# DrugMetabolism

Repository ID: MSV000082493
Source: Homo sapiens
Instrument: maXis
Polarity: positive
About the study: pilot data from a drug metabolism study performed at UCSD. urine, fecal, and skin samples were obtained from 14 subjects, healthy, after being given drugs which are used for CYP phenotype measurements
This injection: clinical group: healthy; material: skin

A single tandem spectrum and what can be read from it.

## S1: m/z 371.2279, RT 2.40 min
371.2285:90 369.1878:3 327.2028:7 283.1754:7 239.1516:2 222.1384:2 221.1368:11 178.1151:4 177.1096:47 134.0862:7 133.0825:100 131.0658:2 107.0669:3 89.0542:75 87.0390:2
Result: The ion is C16H35O9+. Much of the strong signal is not assigned to this ion.
